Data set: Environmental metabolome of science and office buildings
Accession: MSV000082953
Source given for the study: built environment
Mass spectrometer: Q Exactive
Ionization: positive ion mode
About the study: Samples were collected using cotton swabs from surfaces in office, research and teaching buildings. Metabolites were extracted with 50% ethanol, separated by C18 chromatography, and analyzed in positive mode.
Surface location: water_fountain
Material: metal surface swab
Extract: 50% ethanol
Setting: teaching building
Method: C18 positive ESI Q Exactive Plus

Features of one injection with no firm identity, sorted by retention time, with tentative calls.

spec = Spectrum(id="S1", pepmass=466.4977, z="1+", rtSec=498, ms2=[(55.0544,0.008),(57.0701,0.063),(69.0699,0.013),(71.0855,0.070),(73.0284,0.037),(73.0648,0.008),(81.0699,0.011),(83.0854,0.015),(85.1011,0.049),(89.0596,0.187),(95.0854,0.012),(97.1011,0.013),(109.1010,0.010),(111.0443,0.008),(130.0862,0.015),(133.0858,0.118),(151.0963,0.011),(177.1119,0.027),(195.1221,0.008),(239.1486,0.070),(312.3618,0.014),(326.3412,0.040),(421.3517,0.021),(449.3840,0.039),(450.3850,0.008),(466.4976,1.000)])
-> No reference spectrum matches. No formula scored well. By mass alone: 151.0963 C6H15O4+, 133.0858 C6H13O3+, 130.0862 C6H12NO2+, 109.1010 C8H13+, 97.1011 C7H13+, 95.0854 C7H11+, 89.0596 C4H9O2+, 85.1011 C6H13+, 83.0854 C6H11+, 81.0699 C6H9+, 73.0284 C3H5O2+, 71.0855 C5H11+, 69.0699 C5H9+, 57.0701 C4H9+. Commonly read as 133.0858 (polyethylene glycol unit), 89.0596 (polyethylene glycol unit), though other structures fit.

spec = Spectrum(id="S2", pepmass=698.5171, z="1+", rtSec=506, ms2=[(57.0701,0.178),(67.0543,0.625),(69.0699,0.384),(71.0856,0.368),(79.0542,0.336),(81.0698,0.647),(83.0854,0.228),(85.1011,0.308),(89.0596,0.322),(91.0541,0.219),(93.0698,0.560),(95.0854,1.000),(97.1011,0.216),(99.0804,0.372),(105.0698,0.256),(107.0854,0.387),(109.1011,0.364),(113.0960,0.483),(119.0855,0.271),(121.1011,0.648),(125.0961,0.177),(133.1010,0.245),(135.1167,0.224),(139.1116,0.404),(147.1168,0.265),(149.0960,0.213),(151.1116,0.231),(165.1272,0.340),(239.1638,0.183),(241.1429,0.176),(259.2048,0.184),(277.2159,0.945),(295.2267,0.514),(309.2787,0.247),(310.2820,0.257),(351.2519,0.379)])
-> Best ion formula, uncertain: C39H72NO9+.
Annotated peaks: 57.0701: C4H9+ | 67.0543: C5H7+ | 69.0699: C5H9+ | 71.0856: C5H11+ | 79.0542: C6H7+ | 81.0698: C6H9+ | 83.0854: C6H11+ | 85.1011: C6H13+ | 91.0541: C7H7+ | 93.0698: C7H9+ | 95.0854: C7H11+ | 97.1011: C7H13+ | 99.0804: C6H11O+ | 105.0698: C8H9+ | 107.0854: C8H11+ | 109.1011: C8H13+ | 113.0960: C7H13O+ | 119.0855: C9H11+ | 121.1011: C9H13+ | 125.0961: C8H13O+ | 133.1010: C10H13+ | 135.1167: C10H15+ | 139.1116: C9H15O+ | 147.1168: C11H15+ | 149.0960: C10H13O+ | 151.1116: C10H15O+ | 165.1272: C11H17O+ | 239.1638: C14H23O3+ | 241.1429: C13H21O4+ | 259.2048: C18H27O+ | 277.2159: C18H29O2+ | 295.2267: C18H31O3+ | 309.2787: C20H37O2+ | 351.2519: C21H35O4+

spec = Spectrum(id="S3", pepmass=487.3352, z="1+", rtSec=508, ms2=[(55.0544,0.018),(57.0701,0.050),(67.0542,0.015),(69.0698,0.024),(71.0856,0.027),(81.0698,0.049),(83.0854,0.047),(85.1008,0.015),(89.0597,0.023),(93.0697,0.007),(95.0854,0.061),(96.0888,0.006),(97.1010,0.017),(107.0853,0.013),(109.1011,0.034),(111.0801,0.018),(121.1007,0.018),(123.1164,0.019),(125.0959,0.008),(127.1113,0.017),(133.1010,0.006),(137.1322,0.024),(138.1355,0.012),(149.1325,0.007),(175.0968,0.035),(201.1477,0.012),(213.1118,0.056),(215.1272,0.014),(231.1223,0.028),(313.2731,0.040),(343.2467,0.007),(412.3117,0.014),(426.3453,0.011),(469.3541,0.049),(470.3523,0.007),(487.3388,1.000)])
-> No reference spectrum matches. No formula scored well. By mass alone: 149.1325 C11H17+, 137.1322 C10H17+, 133.1010 C10H13+, 125.0959 C8H13O+, 123.1164 C9H15+, 121.1007 C9H13+, 111.0801 C7H11O+, 109.1011 C8H13+, 107.0853 C8H11+, 97.1010 C7H13+, 95.0854 C7H11+, 93.0697 C7H9+, 89.0597 C4H9O2+, 85.1008 C6H13+, 83.0854 C6H11+, 81.0698 C6H9+, 71.0856 C5H11+, 69.0698 C5H9+, 67.0542 C5H7+, 57.0701 C4H9+, 55.0544 C4H7+. Commonly read as 89.0597 (polyethylene glycol unit), though other structures fit.

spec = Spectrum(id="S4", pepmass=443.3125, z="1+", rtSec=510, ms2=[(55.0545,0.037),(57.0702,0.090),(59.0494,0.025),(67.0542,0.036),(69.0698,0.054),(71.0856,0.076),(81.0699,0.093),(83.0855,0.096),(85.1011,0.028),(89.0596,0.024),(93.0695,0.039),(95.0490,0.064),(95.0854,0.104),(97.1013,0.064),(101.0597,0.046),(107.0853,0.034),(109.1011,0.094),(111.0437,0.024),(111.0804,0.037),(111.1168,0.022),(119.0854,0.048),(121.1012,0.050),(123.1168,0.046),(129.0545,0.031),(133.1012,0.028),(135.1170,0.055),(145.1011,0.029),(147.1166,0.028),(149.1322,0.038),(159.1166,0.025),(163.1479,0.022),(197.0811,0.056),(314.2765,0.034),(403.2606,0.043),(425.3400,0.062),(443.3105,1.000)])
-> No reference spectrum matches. Candidate ion formulas, none certain: C23H43N2O6+, score 0.11. By mass alone: 163.1479 C12H19+, 159.1166 C12H15+, 149.1322 C11H17+, 147.1166 C11H15+, 145.1011 C11H13+, 135.1170 C10H15+, 133.1012 C10H13+, 129.0545 C6H9O3+, 123.1168 C9H15+, 121.1012 C9H13+, 119.0854 C9H11+, 111.1168 C8H15+, 111.0804 C7H11O+, 111.0437 C6H7O2+, 109.1011 C8H13+, 107.0853 C8H11+, 101.0597 C5H9O2+, 97.1013 C7H13+, 95.0854 C7H11+, 95.0490 C6H7O+, 93.0695 C7H9+, 89.0596 C4H9O2+, 85.1011 C6H13+, 83.0855 C6H11+, 81.0699 C6H9+, 71.0856 C5H11+, 69.0698 C5H9+, 67.0542 C5H7+, 59.0494 C3H7O+, 57.0702 C4H9+, 55.0545 C4H7+. Commonly read as 89.0596 (polyethylene glycol unit), though other structures fit.

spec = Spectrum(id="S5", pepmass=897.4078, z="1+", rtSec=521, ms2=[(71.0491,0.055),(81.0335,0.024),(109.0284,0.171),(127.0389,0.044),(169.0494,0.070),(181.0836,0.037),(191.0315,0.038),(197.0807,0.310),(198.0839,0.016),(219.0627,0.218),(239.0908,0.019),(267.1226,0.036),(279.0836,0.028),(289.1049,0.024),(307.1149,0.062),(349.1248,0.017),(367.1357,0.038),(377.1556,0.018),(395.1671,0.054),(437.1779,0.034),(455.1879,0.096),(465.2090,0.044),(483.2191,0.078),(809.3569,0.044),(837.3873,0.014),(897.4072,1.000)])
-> Best ion formula, uncertain: C42H66NaO19+.
Annotated peaks: 71.0491: C4H7O+ | 81.0335: C5H5O+ | 109.0284: C6H5O2+ | 127.0389: C6H7O3+ | 169.0494: C8H9O4+ | 181.0836: C8H14NaO3+ | 191.0315: C8H8NaO4+ | 197.0807: C10H13O4+ | 219.0627: C10H12NaO4+ | 239.0908: C12H15O5+ | 267.1226: C14H19O5+ | 279.0836: C12H16NaO6+ | 289.1049: C14H18NaO5+ | 307.1149: C14H20NaO6+ | 349.1248: C16H22NaO7+ | 367.1357: C16H24NaO8+ | 377.1556: C18H26NaO7+ | 395.1671: C18H28NaO8+ | 437.1779: C20H30NaO9+ | 455.1879: C20H32NaO10+ | 465.2090: C22H34NaO9+ | 483.2191: C22H36NaO10+ | 837.3873: C40H62NaO17+ (C2H4O2 lost) | 897.4072: C42H66NaO19+ (precursor)

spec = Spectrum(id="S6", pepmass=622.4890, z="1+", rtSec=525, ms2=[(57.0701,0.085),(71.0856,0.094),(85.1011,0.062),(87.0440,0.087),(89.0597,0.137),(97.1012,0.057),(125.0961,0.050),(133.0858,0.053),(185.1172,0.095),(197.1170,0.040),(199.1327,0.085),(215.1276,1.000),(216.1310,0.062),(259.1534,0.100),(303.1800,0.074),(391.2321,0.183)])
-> Best ion formula, uncertain: C33H68NO9+. This ion alone may not settle the call.
Annotated peaks: 57.0701: C4H9+ | 71.0856: C5H11+ | 85.1011: C6H13+ | 87.0440: C4H7O2+ | 97.1012: C7H13+ | 125.0961: C8H13O+ | 185.1172: C10H17O3+ | 197.1170: C11H17O3+ | 199.1327: C11H19O3+ | 215.1276: C11H19O4+ | 259.1534: C13H23O5+ | 303.1800: C15H27O6+

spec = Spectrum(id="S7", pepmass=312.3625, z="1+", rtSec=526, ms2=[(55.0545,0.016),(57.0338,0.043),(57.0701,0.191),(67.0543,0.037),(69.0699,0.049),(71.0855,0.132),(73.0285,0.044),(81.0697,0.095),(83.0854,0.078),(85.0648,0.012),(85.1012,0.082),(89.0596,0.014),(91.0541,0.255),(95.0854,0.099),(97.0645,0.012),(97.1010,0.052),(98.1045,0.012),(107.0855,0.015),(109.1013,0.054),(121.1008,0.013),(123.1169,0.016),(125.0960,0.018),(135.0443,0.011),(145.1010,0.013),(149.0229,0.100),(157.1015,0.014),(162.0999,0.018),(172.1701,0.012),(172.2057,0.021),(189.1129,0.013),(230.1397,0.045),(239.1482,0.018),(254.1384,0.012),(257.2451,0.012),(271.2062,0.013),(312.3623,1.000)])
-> Best ion formula, uncertain: C21H46N+. The call may need more than this one scan.

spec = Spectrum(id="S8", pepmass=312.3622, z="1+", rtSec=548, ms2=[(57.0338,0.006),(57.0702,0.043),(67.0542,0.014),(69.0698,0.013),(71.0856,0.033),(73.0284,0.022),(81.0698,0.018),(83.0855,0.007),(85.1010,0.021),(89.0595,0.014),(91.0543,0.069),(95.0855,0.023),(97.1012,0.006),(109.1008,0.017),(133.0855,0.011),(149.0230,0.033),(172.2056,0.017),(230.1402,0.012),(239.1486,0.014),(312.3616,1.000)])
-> Best ion formula, uncertain: C21H46N+. The call may need more than this one scan.

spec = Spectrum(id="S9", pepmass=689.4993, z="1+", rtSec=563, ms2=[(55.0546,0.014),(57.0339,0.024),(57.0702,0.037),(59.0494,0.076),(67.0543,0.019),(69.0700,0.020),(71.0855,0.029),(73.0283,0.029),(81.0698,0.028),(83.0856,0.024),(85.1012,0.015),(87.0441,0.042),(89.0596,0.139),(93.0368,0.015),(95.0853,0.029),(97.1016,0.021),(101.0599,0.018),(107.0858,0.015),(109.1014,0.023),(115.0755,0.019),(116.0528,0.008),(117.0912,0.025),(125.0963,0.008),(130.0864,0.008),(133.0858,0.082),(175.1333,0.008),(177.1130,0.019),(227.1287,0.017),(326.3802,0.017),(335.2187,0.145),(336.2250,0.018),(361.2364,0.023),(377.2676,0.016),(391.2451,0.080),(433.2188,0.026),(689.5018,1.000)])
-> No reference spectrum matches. No formula scored well. By mass alone: 133.0858 C6H13O3+, 130.0864 C6H12NO2+, 125.0963 C8H13O+, 117.0912 C6H13O2+, 115.0755 C6H11O2+, 109.1014 C8H13+, 107.0858 C8H11+, 101.0599 C5H9O2+, 97.1016 C7H13+, 95.0853 C7H11+, 89.0596 C4H9O2+, 87.0441 C4H7O2+, 85.1012 C6H13+, 83.0856 C6H11+, 81.0698 C6H9+, 73.0283 C3H5O2+, 71.0855 C5H11+, 69.0700 C5H9+, 67.0543 C5H7+, 59.0494 C3H7O+, 57.0702 C4H9+, 57.0339 C3H5O+, 55.0546 C4H7+. Commonly read as 133.0858 (polyethylene glycol unit), 89.0596 (polyethylene glycol unit), though other structures fit.

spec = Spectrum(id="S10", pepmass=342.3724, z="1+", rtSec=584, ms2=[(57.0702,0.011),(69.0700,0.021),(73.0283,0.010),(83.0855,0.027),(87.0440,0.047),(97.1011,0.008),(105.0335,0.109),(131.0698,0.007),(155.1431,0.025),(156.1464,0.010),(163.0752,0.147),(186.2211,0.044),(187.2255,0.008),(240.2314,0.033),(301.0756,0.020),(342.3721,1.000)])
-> Likely formula C22H48NO ([M]+, ion C22H48NO+).

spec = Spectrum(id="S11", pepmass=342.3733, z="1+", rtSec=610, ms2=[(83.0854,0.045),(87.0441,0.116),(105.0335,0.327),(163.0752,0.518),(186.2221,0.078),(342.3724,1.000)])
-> Likely formula C22H48NO ([M]+, ion C22H48NO+).

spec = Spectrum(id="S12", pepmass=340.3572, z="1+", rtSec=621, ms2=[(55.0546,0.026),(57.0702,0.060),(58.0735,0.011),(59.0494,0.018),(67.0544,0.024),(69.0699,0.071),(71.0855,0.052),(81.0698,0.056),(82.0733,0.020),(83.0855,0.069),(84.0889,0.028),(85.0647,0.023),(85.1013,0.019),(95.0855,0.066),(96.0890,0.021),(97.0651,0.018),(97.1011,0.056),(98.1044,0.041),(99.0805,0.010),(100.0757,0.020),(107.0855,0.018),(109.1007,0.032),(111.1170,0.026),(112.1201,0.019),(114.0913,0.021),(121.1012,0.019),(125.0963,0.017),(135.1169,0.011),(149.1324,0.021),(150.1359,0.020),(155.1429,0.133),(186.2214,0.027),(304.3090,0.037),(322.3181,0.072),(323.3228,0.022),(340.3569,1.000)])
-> Best ion formula, uncertain: C22H46NO+.
Annotated peaks: 55.0546: C4H7+ | 57.0702: C4H9+ | 59.0494: C3H7O+ | 67.0544: C5H7+ | 69.0699: C5H9+ | 71.0855: C5H11+ | 81.0698: C6H9+ | 83.0855: C6H11+ | 85.0647: C5H9O+ | 85.1013: C6H13+ | 95.0855: C7H11+ | 97.0651: C6H9O+ | 97.1011: C7H13+ | 99.0805: C6H11O+ | 100.0757: C5H10NO+ | 107.0855: C8H11+ | 109.1007: C8H13+ | 111.1170: C8H15+ | 114.0913: C6H12NO+ | 121.1012: C9H13+ | 125.0963: C8H13O+ | 135.1169: C10H15+ | 149.1324: C11H17+ (C11H29NO lost) | 155.1429: C10H19O+ (C12H27N lost) | 186.2214: C12H28N+ (C10H18O lost) | 340.3569: C22H46NO+ (precursor)
Candidates for C22H45NO [M+H]+, with the chance of each: Docosanamide, CCCCCCCCCCCCCCCCCCCCCC(N)=O 0.19 | not listed 0.81

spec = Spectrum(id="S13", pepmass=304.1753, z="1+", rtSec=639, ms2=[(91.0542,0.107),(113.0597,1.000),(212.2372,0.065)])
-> Tentatively C=C(C)C(=O)OCCOCCOCCOC(=O)C(=C)C or a related isomer (C14H22O6, [M+NH4]+). Class: Carboxylic acids and derivatives.
Annotated peaks: 91.0542: C7H7+ | 113.0597: C6H9O2+ (C8H17NO4 lost)
Candidates for C14H22O6 [M+NH4]+, with the chance of each: C=C(C)C(=O)OCCOCCOCCOC(=O)C(=C)C 0.44 | not listed 0.56

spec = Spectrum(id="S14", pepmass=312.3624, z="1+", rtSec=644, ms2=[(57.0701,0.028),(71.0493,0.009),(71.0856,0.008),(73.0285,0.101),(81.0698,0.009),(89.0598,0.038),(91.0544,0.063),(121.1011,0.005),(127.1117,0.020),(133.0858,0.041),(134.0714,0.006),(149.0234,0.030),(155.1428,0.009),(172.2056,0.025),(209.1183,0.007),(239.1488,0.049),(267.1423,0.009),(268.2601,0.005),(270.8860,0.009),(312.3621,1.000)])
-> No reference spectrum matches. No formula scored well. By mass alone: 172.2056 C11H26N+, 91.0544 C7H7+, 89.0598 C4H9O2+, 81.0698 C6H9+, 73.0285 C3H5O2+, 71.0856 C5H11+, 71.0493 C4H7O+, 57.0701 C4H9+. Commonly read as 91.0544 (benzyl or tropylium), 89.0598 (polyethylene glycol unit), though other structures fit.

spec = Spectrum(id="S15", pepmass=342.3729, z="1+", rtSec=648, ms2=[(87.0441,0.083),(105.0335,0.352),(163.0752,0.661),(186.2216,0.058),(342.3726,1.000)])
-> Likely formula C22H48NO ([M]+, ion C22H48NO+).

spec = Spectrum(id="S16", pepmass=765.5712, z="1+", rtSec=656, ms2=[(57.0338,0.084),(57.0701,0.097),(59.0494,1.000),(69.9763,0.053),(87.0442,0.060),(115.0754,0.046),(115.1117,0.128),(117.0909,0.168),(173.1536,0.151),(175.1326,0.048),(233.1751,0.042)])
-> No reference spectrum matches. No formula scored well. By mass alone: 173.1536 C10H21O2+, 117.0909 C6H13O2+, 115.1117 C7H15O+, 87.0442 C4H7O2+, 59.0494 C3H7O+, 57.0701 C4H9+, 57.0338 C3H5O+.
